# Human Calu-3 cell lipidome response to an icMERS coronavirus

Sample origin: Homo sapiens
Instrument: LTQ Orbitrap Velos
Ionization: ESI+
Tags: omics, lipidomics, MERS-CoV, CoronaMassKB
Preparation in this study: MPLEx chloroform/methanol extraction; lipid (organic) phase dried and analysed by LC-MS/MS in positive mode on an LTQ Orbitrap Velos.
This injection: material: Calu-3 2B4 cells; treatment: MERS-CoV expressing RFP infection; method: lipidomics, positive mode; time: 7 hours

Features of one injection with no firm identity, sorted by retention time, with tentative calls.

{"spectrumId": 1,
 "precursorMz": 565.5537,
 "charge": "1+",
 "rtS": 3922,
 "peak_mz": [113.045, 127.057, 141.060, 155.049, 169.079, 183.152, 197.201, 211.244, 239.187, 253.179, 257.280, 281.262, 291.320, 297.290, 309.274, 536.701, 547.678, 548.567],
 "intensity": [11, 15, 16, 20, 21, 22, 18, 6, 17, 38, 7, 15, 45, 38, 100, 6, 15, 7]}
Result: Best ion formula, uncertain: C37H73O3+. Another ion of the same compound would help confirm this.

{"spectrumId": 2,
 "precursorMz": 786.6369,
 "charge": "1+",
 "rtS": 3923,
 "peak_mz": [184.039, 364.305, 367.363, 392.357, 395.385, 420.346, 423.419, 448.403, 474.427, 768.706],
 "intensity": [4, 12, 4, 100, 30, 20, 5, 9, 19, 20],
 "assignment": ["C11H6NO2+", "", "", "", "", "C26H46NO3+", "C28H55O2+", "", "", ""]}
Result: A weak lead: PE O-40:2, C45H88NO7P, [M+H]+. A better scan would help confirm this.

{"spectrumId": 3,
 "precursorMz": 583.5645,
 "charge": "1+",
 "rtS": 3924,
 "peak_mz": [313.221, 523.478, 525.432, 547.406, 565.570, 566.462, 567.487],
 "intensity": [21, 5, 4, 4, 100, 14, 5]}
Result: Best ion formula, uncertain: C37H75O4+. A better scan would help confirm this.

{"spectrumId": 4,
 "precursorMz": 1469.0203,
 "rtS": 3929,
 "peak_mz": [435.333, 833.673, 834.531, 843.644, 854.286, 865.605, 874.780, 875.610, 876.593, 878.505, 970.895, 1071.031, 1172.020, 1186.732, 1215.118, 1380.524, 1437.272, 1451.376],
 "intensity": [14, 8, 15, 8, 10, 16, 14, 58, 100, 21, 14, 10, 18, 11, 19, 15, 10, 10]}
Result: Best ion formula, uncertain: C81H148NO17P2+. A better scan would help confirm this. Some main peaks are unassigned, so the spectrum may be mixed.

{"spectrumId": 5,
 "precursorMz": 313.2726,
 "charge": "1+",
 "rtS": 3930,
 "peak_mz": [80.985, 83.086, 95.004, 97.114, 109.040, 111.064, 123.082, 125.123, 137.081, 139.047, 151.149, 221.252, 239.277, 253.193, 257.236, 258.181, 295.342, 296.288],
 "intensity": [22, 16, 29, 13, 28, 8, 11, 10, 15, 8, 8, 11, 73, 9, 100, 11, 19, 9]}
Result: Best ion formula, uncertain: C19H37O3+.

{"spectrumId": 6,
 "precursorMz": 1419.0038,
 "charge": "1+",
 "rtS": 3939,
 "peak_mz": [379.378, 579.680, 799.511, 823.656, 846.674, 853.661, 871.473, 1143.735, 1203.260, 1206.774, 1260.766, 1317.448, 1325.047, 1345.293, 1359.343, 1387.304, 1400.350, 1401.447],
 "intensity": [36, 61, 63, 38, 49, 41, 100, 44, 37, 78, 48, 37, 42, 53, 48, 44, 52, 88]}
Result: Best ion formula, uncertain: C77H146NO17P2+. A better scan would help confirm this. Some main peaks are unassigned, so the spectrum may be mixed.

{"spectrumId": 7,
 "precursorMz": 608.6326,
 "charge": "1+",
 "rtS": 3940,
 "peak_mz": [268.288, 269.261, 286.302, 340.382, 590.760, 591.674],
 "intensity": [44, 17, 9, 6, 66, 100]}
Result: Best ion formula, uncertain: C40H82NO2+. Some main peaks are unassigned, so the spectrum may be mixed.

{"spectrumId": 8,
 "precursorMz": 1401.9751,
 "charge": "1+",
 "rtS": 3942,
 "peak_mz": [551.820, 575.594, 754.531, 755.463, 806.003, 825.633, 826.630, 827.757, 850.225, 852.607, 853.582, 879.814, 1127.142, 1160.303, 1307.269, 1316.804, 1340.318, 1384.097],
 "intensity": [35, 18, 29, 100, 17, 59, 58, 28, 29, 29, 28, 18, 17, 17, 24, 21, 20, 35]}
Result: Best ion formula, uncertain: C77H143O17P2+. Another ion of the same compound would help confirm this. Some main peaks are unassigned, so the spectrum may be mixed.

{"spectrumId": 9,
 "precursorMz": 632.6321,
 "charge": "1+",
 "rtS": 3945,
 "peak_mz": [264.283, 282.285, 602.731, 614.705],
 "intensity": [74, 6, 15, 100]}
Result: Composition C42H82NO2+; not identified further. A better scan would help confirm this. Some main peaks are unassigned, so the spectrum may be mixed.

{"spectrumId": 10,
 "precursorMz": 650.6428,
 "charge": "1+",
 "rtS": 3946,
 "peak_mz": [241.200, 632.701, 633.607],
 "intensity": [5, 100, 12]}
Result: Best ion formula, uncertain: C42H84NO3+. A better scan would help confirm this.

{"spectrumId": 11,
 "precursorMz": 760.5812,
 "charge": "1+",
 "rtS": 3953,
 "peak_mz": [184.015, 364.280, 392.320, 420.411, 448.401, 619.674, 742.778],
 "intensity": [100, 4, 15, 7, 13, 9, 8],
 "assignment": ["C7H7NO3P+", "", "", "", "", "", ""]}
Result: A weak lead: PC 34:1, C42H82NO8P, [M+H]+. A better scan would help confirm this.

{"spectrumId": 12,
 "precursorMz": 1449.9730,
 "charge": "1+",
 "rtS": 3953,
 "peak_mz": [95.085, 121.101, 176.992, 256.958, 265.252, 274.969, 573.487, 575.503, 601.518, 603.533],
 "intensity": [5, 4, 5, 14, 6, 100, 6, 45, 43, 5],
 "assignment": ["C7H11+", "C9H13+", "C3H7NaO5P+", "C3H8NaO8P2+", "C18H33O+", "C3H10NaO9P2+", "", "", "", ""]}
Result: Best ion formula, uncertain: C79H144NaO17P2+.

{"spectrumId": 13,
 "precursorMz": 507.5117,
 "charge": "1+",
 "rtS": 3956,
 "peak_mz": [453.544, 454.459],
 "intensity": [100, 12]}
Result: Best ion formula, uncertain: C34H67O2+. A better scan would help confirm this. Some main peaks are unassigned, so the spectrum may be mixed.

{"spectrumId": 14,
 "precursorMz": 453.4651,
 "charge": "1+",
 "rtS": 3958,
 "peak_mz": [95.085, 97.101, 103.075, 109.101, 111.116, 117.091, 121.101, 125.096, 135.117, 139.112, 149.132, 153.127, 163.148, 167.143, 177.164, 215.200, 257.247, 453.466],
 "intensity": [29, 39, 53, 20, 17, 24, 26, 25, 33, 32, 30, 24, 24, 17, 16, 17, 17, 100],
 "assignment": ["C7H11+", "C7H13+", "C5H11O2+", "C8H13+", "C8H15+", "C6H13O2+", "C9H13+", "C8H13O+", "C10H15+", "C9H15O+", "C11H17+", "C10H17O+", "C12H19+", "C11H19O+", "C13H21+", "C13H27O2+", "C16H33O2+", "precursor"]}
Result: Best ion formula, uncertain: C30H61O2+. Class: Fatty Acyls.

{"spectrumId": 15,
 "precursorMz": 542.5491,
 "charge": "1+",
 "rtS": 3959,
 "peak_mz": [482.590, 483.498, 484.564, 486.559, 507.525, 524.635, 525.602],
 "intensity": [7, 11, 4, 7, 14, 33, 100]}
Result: Best ion formula, uncertain: C34H72NO3+. A better scan would help confirm this. Some main peaks are unassigned, so the spectrum may be mixed.

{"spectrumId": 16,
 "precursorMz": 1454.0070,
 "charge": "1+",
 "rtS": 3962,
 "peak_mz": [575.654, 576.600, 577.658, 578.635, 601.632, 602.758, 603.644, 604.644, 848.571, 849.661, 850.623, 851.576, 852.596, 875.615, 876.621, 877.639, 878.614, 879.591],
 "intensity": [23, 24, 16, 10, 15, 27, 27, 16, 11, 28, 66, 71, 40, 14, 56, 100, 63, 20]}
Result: Best ion formula, uncertain: C81H147O17P2+. Another ion of the same compound would help confirm this. Some main peaks are unassigned, so the spectrum may be mixed.

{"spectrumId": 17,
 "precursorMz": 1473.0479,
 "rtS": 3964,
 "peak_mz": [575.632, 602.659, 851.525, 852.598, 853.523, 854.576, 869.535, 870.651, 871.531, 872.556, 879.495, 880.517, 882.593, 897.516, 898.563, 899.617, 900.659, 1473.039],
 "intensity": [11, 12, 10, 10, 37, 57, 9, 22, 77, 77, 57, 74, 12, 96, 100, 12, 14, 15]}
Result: Best ion formula, uncertain: C81H152NO17P2+. A better scan would help confirm this. Some main peaks are unassigned, so the spectrum may be mixed.

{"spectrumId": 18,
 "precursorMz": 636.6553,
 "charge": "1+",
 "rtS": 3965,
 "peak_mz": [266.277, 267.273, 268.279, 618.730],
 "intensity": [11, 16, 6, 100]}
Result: Likely inorganic or metal-containing ion.

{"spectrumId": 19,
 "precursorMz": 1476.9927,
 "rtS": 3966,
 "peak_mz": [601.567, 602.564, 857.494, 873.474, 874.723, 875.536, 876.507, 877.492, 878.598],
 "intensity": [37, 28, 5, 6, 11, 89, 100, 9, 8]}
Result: Best ion formula, uncertain: C81H146NaO17P2+. What was isolated is the M+1 isotope of that ion.

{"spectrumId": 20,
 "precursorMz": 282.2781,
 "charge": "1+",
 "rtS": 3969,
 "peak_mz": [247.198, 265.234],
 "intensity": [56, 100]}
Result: Best ion formula, uncertain: C18H36NO+. Some main peaks are unassigned, so the spectrum may be mixed.

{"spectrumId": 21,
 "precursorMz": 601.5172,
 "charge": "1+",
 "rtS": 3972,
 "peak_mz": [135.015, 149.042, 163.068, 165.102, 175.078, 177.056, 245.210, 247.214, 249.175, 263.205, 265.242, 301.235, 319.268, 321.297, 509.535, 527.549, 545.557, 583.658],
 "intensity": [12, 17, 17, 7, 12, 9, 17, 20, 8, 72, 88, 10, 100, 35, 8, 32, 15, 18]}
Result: Best ion formula, uncertain: C39H69O4+. A better scan would help confirm this.

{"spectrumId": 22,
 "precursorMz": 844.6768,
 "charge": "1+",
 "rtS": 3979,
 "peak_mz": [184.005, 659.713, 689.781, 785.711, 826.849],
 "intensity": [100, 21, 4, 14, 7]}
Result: Best ion formula, uncertain: C48H95NO8P+.

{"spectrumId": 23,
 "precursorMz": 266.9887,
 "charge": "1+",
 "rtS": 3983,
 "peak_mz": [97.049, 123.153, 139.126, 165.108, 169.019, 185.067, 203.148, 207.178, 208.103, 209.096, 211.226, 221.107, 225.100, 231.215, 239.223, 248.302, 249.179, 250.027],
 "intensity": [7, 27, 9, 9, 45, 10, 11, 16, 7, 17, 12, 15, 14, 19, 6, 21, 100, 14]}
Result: Likely inorganic or metal-containing ion. A better scan would help confirm this.

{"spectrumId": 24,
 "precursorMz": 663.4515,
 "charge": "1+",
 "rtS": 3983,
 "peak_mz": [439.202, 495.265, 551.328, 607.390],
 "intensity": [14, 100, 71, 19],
 "assignment": ["C26H32O4P+", "C30H40O4P+", "C34H48O4P+", "C38H56O4P+ (C4H8 lost)"]}
Result: Likely Tris(2,4-di-tert-butylphenyl)phosphate, CC(C)(C)c1ccc(OP(=O)(Oc2ccc(C(C)(C)C)cc2C(C)(C)C)Oc2ccc(C(C)(C)C)cc2C(C)(C)C)c(C(C)(C)C)c1 or a close isomer (C42H63O4P, [M+H]+). Class: Organic phosphoric acids and derivatives.
Chance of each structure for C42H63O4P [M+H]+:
  0.40 Tris(2,4-di-tert-butylphenyl)phosphate, CC(C)(C)c1ccc(OP(=O)(Oc2ccc(C(C)(C)C)cc2C(C)(C)C)Oc2ccc(C(C)(C)C)cc2C(C)(C)C)c(C(C)(C)C)c1
  0.04 tris(3,5-ditert-butylphenyl) phosphate, CC(C)(C)c1cc(OP(=O)(Oc2cc(C(C)(C)C)cc(C(C)(C)C)c2)Oc2cc(C(C)(C)C)cc(C(C)(C)C)c2)cc(C(C)(C)C)c1
  0.56 none of these

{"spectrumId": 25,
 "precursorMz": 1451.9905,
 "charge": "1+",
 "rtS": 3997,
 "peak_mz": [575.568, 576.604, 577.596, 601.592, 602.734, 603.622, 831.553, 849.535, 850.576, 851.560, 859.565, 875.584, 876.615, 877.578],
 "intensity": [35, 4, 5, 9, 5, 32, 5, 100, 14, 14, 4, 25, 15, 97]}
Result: Best ion formula, uncertain: C79H146NaO17P2+. A better scan would help confirm this. Some main peaks are unassigned, so the spectrum may be mixed.
